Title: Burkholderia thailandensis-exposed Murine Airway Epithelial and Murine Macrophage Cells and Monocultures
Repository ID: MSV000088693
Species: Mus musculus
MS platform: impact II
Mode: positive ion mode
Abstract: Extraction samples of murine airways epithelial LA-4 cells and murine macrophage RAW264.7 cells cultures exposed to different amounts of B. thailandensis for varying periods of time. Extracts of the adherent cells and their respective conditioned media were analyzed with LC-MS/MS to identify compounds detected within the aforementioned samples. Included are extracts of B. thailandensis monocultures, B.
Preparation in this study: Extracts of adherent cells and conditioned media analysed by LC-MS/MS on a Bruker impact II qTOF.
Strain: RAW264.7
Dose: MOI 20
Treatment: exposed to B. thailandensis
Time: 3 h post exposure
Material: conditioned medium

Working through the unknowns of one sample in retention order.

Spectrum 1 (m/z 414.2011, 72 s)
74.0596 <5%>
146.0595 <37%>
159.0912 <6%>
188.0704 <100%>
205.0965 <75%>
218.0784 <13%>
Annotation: Fragments: 205.0965 C11H13N2O2+, 188.0704 C11H10NO2+, 159.0912 C10H11N2+, 146.0595 C9H8NO+, 74.0596 C3H8NO+. Tentative composition C22H28N3O5+.

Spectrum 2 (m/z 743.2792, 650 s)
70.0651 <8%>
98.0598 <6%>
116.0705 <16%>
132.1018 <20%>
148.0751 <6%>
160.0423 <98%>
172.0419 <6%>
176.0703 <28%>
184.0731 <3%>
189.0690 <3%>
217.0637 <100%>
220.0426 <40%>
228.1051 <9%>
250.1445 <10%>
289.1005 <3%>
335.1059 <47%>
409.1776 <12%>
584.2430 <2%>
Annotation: Fragments with one fitting formula: 132.1018 C6H14NO2+, 116.0705 C5H10NO2+, 98.0598 C5H8NO+, 70.0651 C4H8N+.

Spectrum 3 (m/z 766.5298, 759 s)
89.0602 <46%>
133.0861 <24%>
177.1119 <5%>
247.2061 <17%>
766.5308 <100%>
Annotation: Main product ions: 133.0861 C6H13O3+, 89.0602 C4H9O2+. [M+NH4]+ of C39H72O13; a weak lead is CCCCCCCCCc1ccc(OCCOCCOCCOCCOCCOCCOCCOCCOCCOCCOCCOCCO)cc1 or something close to it.
Candidates for C39H72O13 [M+NH4]+, with the chance of each: 0.33 CCCCCCCCCc1ccc(OCCOCCOCCOCCOCCOCCOCCOCCOCCOCCOCCOCCO)cc1; 0.67 none of these
